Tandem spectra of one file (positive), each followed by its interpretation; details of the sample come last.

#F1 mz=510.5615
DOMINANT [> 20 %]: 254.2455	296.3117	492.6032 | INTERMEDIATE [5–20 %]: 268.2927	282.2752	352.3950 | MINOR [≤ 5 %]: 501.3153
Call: Ion formula C34H72NO+; adduct and structure open. This scan alone may not settle the call. RT = 66.7 min

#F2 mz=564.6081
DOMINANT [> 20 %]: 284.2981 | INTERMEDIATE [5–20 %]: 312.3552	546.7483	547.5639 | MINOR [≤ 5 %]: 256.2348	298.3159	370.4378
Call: Best ion formula, uncertain: C38H78NO+. RT = 67.0 min

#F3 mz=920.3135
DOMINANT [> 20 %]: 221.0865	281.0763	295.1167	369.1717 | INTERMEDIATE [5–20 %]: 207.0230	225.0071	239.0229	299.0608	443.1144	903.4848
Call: Likely siloxane background ion. This scan alone may not settle the call. Estimated probability 0.93. RT = 67.5 min

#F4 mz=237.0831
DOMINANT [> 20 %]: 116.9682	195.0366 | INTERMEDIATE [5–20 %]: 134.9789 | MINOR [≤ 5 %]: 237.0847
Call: Likely calcium adduct ion: CaC8H21O3S+. Estimated probability 0.93. RT = 68.0 min

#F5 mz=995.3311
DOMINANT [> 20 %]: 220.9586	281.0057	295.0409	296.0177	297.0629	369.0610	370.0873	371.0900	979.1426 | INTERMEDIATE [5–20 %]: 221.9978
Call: Likely siloxane background ion. This scan alone may not settle the call. Estimated probability 0.93. RT = 68.2 min

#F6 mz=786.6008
DOMINANT [> 20 %]: 184.0295 [C8H9O3P+•] | INTERMEDIATE [5–20 %]: 727.6353	767.9119	768.8666 | MINOR [≤ 5 %]: 726.7850
Call: Best ion formula, uncertain: C44H85NO8P+. Class: Glycerophospholipids. Estimated probability 0.77. RT = 68.6 min

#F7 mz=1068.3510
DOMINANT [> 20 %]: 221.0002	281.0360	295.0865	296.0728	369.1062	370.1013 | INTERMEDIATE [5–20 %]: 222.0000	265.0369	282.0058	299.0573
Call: Likely siloxane background ion. This scan alone may not settle the call. Estimated probability 0.93. RT = 68.9 min

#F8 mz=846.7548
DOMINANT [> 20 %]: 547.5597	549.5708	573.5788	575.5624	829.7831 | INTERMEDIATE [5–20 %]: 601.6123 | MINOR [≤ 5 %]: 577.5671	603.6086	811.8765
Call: Ion formula C53H100NO6+; adduct and structure open. This scan alone may not settle the call. RT = 70.0 min

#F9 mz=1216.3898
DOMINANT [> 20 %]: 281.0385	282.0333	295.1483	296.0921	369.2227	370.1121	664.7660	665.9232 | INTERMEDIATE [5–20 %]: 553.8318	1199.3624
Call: Likely siloxane background ion. This scan alone may not settle the call. Estimated probability 0.93. RT = 70.0 min

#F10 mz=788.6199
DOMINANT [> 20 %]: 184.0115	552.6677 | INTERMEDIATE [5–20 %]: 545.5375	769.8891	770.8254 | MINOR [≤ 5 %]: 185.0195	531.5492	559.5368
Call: Best ion formula, uncertain: C44H87NO8P+. This scan alone may not settle the call. RT = 70.0 min

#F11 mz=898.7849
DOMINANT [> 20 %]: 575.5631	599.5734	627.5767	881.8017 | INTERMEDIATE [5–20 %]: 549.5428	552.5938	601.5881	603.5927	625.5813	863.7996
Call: Best ion formula, uncertain: C57H104NO6+. RT = 70.3 min

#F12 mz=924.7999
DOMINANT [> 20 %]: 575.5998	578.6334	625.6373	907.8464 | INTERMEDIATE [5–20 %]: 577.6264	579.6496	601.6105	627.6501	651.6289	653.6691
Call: Best ion formula, uncertain: C59H106NO6+. RT = 70.4 min

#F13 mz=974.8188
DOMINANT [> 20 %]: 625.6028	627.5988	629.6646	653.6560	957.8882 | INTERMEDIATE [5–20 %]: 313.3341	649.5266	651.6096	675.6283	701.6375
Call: Best ion formula, uncertain: C63H108NO6+. RT = 70.5 min

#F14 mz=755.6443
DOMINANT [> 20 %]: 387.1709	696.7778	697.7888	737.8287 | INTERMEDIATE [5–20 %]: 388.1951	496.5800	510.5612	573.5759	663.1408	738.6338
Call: Best ion formula, uncertain: C44H88N2O5P+. This scan alone may not settle the call. RT = 72.0 min

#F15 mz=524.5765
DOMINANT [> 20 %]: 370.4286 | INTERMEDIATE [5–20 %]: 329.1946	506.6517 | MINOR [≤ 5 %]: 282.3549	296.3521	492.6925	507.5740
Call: Ion formula C35H74NO+; adduct and structure open. This scan alone may not settle the call. Much of the strong signal is not assigned to this ion. RT = 72.6 min

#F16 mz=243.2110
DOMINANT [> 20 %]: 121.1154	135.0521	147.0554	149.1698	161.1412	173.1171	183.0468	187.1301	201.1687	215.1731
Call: Ion formula C18H27+; adduct and structure open. This scan alone may not settle the call. Much of the strong signal is not assigned to this ion. RT = 73.5 min

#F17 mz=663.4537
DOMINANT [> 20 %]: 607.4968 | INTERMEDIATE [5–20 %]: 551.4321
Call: Ion formula C42H64O4P+; adduct and structure open. This scan alone may not settle the call. Much of the strong signal is not assigned to this ion. RT = 73.8 min

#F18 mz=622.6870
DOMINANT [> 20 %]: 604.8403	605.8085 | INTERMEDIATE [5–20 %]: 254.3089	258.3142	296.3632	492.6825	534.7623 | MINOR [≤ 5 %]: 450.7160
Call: Best ion formula, uncertain: C42H88NO+. This scan alone may not settle the call. RT = 73.8 min

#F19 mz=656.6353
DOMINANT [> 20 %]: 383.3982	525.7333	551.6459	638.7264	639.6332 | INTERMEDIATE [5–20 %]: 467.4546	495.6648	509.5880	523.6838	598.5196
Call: Likely inorganic or metal-containing ion. Estimated probability 0.65. RT = 73.9 min

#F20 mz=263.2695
DOMINANT [> 20 %]: 132.1385 [C7H18NO+] | INTERMEDIATE [5–20 %]: 222.9771 | MINOR [≤ 5 %]: 220.9761
Call: Best ion formula, uncertain: C14H35N2O2+. Estimated probability 0.81. RT = 74.1 min

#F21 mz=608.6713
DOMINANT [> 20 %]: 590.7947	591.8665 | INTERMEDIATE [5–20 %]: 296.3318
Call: Best ion formula, uncertain: C41H86NO+. RT = 74.4 min

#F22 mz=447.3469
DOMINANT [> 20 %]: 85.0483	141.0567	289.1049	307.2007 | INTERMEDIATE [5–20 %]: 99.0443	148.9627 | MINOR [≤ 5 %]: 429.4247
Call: Best ion formula, uncertain: C28H47O4+. This scan alone may not settle the call. Much of the strong signal is not assigned to this ion. RT = 74.7 min

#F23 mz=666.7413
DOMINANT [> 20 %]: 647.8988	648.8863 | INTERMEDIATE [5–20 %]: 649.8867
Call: Likely inorganic or metal-containing ion. Estimated probability 0.80. RT = 75.4 min

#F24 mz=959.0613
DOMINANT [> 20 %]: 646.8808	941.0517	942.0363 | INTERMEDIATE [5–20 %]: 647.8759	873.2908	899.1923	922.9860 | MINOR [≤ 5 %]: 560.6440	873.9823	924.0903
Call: Losses from the precursor: NH3 to 942.0363, H2O to 941.0517. RT = 76.7 min

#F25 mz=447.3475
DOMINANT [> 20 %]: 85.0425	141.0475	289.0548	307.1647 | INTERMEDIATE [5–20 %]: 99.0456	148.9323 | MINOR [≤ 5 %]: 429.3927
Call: Best ion formula, uncertain: C28H47O4+. This ion alone may not settle the call. Much of the strong signal is not assigned to this ion. RT = 76.8 min

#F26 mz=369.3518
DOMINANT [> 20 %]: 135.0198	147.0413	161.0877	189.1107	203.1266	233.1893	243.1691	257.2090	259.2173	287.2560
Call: Ion formula C27H45+; adduct and structure open. This scan alone may not settle the call. Much of the strong signal is not assigned to this ion. RT = 76.9 min

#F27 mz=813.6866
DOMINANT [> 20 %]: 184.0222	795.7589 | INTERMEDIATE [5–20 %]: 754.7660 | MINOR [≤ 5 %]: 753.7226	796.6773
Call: Best ion formula, uncertain: C47H94N2O6P+. This scan alone may not settle the call. Much of the strong signal is not assigned to this ion. RT = 77.6 min

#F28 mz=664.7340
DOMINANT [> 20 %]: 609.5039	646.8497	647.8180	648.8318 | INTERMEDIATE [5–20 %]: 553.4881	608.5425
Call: Likely inorganic or metal-containing ion. Estimated probability 0.80. RT = 78.0 min

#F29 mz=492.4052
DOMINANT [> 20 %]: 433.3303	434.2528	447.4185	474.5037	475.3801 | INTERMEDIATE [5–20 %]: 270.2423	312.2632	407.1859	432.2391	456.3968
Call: Best ion formula, uncertain: C30H54NO4+. Much of the strong signal is not assigned to this ion. RT = 78.0 min

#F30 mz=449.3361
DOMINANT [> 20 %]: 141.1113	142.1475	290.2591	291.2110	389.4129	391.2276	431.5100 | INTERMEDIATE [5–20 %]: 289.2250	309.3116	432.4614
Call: Not annotated. RT = 78.2 min

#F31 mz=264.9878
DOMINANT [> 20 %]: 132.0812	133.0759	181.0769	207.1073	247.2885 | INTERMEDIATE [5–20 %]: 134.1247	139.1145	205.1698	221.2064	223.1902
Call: Not annotated. RT = 78.7 min

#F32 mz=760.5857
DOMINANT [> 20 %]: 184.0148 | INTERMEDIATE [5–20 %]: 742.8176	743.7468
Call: Ion formula C42H83NO8P+; adduct and structure open. This scan alone may not settle the call. RT = 79.3 min

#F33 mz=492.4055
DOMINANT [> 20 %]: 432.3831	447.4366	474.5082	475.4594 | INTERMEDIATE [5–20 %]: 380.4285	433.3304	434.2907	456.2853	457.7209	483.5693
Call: Losses from the precursor: C3H9N to 433.3304, C2H4O2 to 432.3831. RT = 79.4 min

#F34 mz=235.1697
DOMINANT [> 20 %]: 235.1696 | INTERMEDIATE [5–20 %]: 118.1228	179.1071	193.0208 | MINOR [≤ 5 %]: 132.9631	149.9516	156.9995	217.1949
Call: Best ion formula, uncertain: C15H23O2+. This spectrum alone may not be enough to confirm it. RT = 80.1 min

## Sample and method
Sample origin: Homo sapiens
Acquired on: LTQ Orbitrap Velos
This injection: material: primary lung fibroblasts; time: 12 h; method: lipidomics LC-MS/MS, positive mode, HSS T3, LTQ Orbitrap Velos; treatment: mock infection (no virus)
Dataset: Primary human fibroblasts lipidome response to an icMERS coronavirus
